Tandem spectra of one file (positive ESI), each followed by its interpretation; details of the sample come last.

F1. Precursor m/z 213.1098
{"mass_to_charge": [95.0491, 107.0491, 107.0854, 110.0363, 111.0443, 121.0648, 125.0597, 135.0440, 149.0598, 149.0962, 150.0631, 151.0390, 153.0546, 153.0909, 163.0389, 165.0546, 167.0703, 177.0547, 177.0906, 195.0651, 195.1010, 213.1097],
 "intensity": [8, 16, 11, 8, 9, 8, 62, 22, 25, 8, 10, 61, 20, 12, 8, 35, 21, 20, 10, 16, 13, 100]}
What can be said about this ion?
Tentative composition C9H18NaO4+. The call may need more than this one scan. Elutes at 0.9 min.

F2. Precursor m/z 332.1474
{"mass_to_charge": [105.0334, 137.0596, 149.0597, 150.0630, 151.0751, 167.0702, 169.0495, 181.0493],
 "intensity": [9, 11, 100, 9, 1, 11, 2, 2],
 "ion": ["C7H5O+", "C8H9O2+", "C9H9O2+", "", "", "C9H11O3+", "", ""]}
Identity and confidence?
Tentatively Diethylene glycol dibenzoate, O=C(OCCOCCOC(=O)c1ccccc1)c1ccccc1 (C18H18O5, [M+NH4]+). Class: Benzene and substituted derivatives. Elutes at 0.9 min.
Chance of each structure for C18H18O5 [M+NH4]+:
Diethylene glycol dibenzoate, O=C(OCCOCCOC(=O)c1ccccc1)c1ccccc1 (69%)
none of these (31%)

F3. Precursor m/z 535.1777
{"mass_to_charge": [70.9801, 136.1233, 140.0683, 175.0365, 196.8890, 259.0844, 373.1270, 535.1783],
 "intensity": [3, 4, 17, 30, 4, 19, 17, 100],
 "ion": ["", "C5H15FN3+", "C5H9F3N+", "", "", "", "C19H16F3N4O+", "C25H26F3N4O6+ precursor"]}
Which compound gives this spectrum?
Tentatively O=[N+]([O-])c1cn2c(n1)OC(COc1ccc(N3CCC(OCc4ccc(OC(F)(F)F)cc4)CC3)cc1)C2 (C25H25F3N4O6, [M+H]+). This scan alone may not settle the call. Elutes at 0.9 min.
Chance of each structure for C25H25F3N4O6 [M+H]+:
O=[N+]([O-])c1cn2c(n1)OC(COc1ccc(N3CCC(OCc4ccc(OC(F)(F)F)cc4)CC3)cc1)C2 (58%)
none of these (42%)

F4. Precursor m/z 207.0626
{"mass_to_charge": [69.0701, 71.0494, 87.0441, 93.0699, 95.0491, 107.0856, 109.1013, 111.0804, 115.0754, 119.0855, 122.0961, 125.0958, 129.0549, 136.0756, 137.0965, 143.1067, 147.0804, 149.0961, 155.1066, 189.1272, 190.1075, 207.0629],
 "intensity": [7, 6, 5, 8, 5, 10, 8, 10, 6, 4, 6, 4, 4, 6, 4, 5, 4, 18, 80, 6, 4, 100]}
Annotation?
Tentative composition C9H12NaO4+. Elutes at 1.0 min.

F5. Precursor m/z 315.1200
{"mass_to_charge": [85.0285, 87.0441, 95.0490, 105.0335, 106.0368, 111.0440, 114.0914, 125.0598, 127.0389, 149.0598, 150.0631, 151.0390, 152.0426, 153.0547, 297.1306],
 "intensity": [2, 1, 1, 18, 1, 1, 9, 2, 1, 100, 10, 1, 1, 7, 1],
 "ion": ["", "", "", "C7H5O+", "", "", "", "", "", "C9H9O2+", "", "", "", "C8H9O3+", ""]}
Which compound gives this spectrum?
Tentatively Diethylene glycol dibenzoate, O=C(OCCOCCOC(=O)c1ccccc1)c1ccccc1 (C18H18O5, [M+H]+). This scan alone may not settle the call. Elutes at 1.0 min.
Chance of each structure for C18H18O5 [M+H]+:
Diethylene glycol dibenzoate, O=C(OCCOCCOC(=O)c1ccccc1)c1ccccc1 (58%)
none of these (42%)

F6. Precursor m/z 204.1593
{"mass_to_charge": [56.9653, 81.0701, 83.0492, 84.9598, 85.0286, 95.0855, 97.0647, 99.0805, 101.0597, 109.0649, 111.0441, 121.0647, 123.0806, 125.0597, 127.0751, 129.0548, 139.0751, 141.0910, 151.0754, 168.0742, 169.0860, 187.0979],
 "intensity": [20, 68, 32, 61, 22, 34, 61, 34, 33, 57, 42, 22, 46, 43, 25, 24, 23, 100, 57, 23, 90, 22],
 "ion": ["", "C6H9+", "C5H7O+", "", "C4H5O2+", "C7H11+", "C6H9O+", "C6H11O+", "C5H9O2+", "C7H9O+", "C6H7O2+", "", "", "", "C7H11O2+", "", "", "C8H13O2+", "", "", "", ""]}
What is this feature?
Ion C10H22NO3+, likely [M+NH4]+ of C10H18O3; structure open. Elutes at 1.0 min.

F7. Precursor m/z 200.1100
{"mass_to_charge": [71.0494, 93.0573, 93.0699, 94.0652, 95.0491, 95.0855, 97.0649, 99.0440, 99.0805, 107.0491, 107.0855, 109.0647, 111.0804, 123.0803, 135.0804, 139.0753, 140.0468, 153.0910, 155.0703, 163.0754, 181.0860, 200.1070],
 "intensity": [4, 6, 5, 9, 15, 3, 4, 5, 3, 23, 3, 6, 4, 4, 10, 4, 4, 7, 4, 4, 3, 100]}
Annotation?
Tentative formulas, best first: C10H18NOS+, score 0.56. Assuming C10H18NOS+: peaks explained: 111.0804 C7H11O+, 109.0647 C7H9O+, 107.0855 C8H11+, 107.0491 C7H7O+, 99.0805 C6H11O+, 97.0649 C6H9O+, 95.0855 C7H11+, 95.0491 C6H7O+, 94.0652 C6H8N+, 93.0699 C7H9+, 71.0494 C4H7O+. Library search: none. Elutes at 1.0 min.

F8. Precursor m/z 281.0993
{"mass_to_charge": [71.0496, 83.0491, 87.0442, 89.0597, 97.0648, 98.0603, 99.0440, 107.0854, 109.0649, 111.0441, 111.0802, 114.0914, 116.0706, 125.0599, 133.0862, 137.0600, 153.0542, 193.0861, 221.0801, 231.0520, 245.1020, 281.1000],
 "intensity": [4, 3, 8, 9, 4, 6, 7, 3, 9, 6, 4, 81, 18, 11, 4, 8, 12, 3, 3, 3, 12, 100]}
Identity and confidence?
Tentative composition C12H18NaO6+. This scan alone may not settle the call. Elutes at 1.0 min.

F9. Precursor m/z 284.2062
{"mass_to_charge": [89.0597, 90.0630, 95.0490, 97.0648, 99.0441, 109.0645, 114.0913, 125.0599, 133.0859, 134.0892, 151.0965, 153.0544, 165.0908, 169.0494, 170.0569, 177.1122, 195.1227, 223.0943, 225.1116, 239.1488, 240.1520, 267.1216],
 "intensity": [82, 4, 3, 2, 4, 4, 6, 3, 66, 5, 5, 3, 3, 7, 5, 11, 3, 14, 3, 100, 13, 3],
 "ion": ["C4H9O2+", "", "", "", "", "", "", "", "", "", "C6H15O4+", "", "", "", "", "", "", "", "", "C10H23O6+", "", ""]}
What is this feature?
Tentatively 3,6,9,12,15-Pentaoxaheptadecan-1-ol, CCOCCOCCOCCOCCOCCO (C12H26O6, [M+NH4]+). Class: Organooxygen compounds. Elutes at 1.0 min.
Chance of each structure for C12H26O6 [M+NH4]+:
3,6,9,12,15-Pentaoxaheptadecan-1-ol, CCOCCOCCOCCOCCOCCO (53%)
none of these (47%)

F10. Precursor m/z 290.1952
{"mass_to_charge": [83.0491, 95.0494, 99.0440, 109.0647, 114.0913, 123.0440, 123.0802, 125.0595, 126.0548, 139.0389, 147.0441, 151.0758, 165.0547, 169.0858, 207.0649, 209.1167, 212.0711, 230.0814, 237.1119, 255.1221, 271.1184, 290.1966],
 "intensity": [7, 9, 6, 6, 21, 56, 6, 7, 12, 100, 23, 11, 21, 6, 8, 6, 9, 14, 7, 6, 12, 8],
 "ion": ["C5H7O+", "C6H7O+", "C5H7O2+", "C7H9O+", "", "C7H7O2+", "", "C7H9O2+", "", "C7H7O3+", "C9H7O2+", "C9H11O2+", "", "", "", "C12H17O3+", "", "", "", "", "", "C14H28NO5+ precursor"]}
Identity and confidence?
Tentative composition C14H28NO5+. This scan alone may not settle the call. Elutes at 1.0 min.

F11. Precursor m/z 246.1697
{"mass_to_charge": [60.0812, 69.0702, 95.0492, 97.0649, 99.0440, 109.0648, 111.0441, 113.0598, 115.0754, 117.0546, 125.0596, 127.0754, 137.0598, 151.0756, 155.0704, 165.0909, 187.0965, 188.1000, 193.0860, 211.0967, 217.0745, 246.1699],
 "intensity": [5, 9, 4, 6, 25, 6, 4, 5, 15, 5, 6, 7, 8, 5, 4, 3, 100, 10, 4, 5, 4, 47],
 "ion": ["C3H10N+", "C5H9+", "C6H7O+", "C6H9O+", "C5H7O2+", "C7H9O+", "", "C6H9O2+", "C6H11O2+", "C5H9O3+", "C7H9O2+", "C7H11O2+", "", "C9H11O2+", "", "", "C9H15O4+", "", "", "", "", "C12H24NO4+ precursor"]}
Annotation?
Ion C12H24NO4+, likely [M]+ of C12H24NO4; structure open. Elutes at 1.0 min.
Chance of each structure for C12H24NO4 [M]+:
2-(6-carboxyhexanoyloxy)ethyl-trimethylazanium, C[N+](C)(C)CCOC(=O)CCCCCC(=O)O (in silico) (12%)
none of these (88%)

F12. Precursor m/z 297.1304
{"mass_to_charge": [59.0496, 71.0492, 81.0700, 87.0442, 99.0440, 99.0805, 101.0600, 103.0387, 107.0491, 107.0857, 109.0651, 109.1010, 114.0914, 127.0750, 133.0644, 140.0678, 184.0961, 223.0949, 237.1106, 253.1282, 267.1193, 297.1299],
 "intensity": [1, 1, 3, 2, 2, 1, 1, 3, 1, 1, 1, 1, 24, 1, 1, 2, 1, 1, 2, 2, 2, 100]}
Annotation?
Tentative composition C13H22NaO6+. This ion alone may not settle the call. Elutes at 1.0 min.

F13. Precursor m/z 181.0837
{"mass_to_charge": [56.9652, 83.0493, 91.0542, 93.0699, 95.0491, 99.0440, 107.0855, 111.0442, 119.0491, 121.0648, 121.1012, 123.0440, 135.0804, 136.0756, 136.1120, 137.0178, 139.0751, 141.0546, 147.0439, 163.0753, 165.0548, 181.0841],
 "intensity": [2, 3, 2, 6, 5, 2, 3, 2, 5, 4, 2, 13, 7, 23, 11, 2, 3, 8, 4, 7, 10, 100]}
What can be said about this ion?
Tentative composition C8H14NaO3+. This scan alone may not settle the call. Elutes at 1.0 min.

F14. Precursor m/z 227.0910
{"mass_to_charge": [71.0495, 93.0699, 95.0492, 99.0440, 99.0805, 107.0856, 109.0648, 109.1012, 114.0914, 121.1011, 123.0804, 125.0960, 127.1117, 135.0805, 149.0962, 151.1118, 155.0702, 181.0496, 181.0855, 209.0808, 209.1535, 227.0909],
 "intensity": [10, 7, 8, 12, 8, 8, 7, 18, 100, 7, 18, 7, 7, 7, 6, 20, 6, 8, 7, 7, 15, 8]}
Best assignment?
Tentative composition C11H15O5+. Some main peaks are unassigned, so the spectrum may be mixed. Elutes at 1.1 min.

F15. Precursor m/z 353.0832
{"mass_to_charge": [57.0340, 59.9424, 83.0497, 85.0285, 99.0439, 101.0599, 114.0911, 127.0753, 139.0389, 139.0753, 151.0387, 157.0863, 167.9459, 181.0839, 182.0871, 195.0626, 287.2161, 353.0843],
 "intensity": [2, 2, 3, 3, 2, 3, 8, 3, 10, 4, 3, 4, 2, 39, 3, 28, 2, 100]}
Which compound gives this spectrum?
By mass alone: 85.0285 C4H5O2+, 83.0497 C5H7O+, 57.0340 C3H5O+. Tentative formulas, best first: C12H21N2O6S2+, score 0.09. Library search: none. Elutes at 1.1 min.

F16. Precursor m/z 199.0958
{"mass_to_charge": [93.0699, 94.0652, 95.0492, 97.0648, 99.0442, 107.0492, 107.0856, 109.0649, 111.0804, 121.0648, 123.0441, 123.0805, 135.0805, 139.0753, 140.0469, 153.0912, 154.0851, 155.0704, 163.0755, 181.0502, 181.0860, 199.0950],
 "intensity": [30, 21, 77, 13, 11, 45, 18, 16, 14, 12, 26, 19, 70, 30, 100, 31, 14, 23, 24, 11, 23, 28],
 "ion": ["C7H9+", "", "C6H7O+", "C6H9O+", "C5H7O2+", "C7H7O+", "C8H11+", "C7H9O+", "C7H11O+", "C8H9O+", "C7H7O2+", "", "", "C8H11O2+", "C7H8O3+•", "C9H13O2+", "", "C8H11O3+", "C10H11O2+", "", "C10H13O3+", "C10H15O4+ precursor"]}
What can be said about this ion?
The ion is C10H15O4+. This scan alone may not settle the call. Elutes at 1.1 min.

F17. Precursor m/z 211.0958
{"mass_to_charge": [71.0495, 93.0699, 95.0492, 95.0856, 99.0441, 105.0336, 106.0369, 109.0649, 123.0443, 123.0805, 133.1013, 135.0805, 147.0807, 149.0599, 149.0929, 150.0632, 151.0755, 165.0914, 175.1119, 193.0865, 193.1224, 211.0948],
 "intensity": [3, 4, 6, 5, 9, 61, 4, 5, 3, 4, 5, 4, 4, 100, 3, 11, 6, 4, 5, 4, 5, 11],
 "ion": ["", "", "C6H7O+", "C7H11+", "C5H7O2+", "C7H5O+", "", "C7H9O+", "", "", "", "", "", "C9H9O2+", "", "", "C9H11O2+", "C10H13O2+", "", "C11H13O3+", "", "C11H15O4+ precursor"]}
What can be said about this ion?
Tentatively 2-(2-Hydroxyethoxy)ethyl benzoate, O=C(OCCOCCO)c1ccccc1 or a related isomer (C11H14O4, [M+H]+). Class: Benzene and substituted derivatives. Elutes at 1.1 min.
Chance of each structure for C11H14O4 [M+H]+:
2-(2-Hydroxyethoxy)ethyl benzoate, O=C(OCCOCCO)c1ccccc1 (42%)
none of these (58%)

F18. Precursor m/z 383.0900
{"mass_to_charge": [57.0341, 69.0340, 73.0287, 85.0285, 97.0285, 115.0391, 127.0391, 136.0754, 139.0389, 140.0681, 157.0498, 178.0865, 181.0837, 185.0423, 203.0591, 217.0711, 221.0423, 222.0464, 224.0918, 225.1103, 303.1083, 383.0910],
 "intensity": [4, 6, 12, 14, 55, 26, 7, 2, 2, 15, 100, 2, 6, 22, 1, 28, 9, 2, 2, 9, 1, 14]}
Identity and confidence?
By mass alone: 115.0391 C5H7O3+, 85.0285 C4H5O2+, 73.0287 C3H5O2+. No confident formula. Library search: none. Elutes at 1.1 min.

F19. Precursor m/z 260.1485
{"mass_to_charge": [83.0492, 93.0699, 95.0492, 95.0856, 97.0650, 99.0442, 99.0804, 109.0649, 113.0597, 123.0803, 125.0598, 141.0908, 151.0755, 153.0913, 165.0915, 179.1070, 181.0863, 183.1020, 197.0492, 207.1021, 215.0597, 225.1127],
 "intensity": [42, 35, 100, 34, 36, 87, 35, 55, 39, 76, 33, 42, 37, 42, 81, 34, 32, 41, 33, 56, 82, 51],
 "ion": ["C5H7O+", "C7H9+", "C6H7O+", "C7H11+", "C6H9O+", "C5H7O2+", "C6H11O+", "C7H9O+", "C6H9O2+", "", "C7H9O2+", "C8H13O2+", "C9H11O2+", "C9H13O2+", "C10H13O2+", "C11H15O2+", "C10H13O3+", "C10H15O3+", "", "C12H15O3+", "", "C12H17O4+"]}
Identity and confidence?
Ion C12H22NO5+, likely [M+NH4]+ of C12H18O5; structure open. Elutes at 1.1 min.

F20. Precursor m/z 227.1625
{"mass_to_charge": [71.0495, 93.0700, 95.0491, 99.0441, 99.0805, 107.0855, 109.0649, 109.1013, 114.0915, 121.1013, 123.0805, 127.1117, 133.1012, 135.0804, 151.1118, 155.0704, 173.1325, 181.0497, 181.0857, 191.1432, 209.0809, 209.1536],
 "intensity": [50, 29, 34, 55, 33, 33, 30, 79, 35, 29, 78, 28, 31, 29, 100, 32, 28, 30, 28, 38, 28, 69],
 "ion": ["C4H7O+", "C7H9+", "C6H7O+", "C5H7O2+", "C6H11O+", "C8H11+", "C7H9O+", "C8H13+", "", "", "", "C8H15O+", "", "", "C10H15O+", "C8H11O3+", "C13H17+", "", "", "C13H19O+", "", "C13H21O2+"]}
Identity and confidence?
Ion C13H23O3+, likely [M+H]+ of C13H22O3; structure open. Elutes at 1.1 min.

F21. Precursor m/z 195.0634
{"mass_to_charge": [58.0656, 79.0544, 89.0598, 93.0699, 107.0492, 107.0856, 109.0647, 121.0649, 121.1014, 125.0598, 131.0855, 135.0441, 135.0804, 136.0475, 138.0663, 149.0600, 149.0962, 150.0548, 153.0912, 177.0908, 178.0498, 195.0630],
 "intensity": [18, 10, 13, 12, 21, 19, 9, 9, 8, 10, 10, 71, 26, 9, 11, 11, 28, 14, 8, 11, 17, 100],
 "ion": ["", "C6H7+", "C4H9O2+", "C7H9+", "C7H7O+", "", "C7H9O+", "C8H9O+", "", "C7H9O2+", "", "C8H7O2+", "", "", "", "", "", "", "", "", "", "C8H12NaO4+ precursor"]}
Annotation?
Tentative composition C8H12NaO4+. This scan alone may not settle the call. Elutes at 1.1 min.

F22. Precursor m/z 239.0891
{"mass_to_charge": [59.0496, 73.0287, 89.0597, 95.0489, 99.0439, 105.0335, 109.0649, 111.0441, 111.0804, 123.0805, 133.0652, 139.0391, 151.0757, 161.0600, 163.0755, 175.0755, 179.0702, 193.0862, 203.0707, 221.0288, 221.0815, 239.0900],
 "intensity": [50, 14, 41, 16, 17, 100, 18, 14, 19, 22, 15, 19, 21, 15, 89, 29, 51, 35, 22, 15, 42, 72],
 "ion": ["C3H7O+", "C3H5O2+", "C4H9O2+", "C6H7O+", "C5H7O2+", "C7H5O+", "C7H9O+", "C6H7O2+", "C7H11O+", "", "C9H9O+", "C7H7O3+", "C9H11O2+", "C10H9O2+", "C10H11O2+", "C11H11O2+", "C10H11O3+", "C11H13O3+", "C12H11O3+", "", "C12H13O4+", "C12H15O5+ precursor"]}
Annotation?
Tentative composition C12H15O5+. This scan alone may not settle the call. Elutes at 1.1 min.

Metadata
Organism or sample type: Homo sapiens
Instrument: Q Exactive
Method: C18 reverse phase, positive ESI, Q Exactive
Time: day 2
Material: oral cavity swab
Extract: ethanol-water (9:1)
Tags: SEED, untargeted metabolomics, fecal
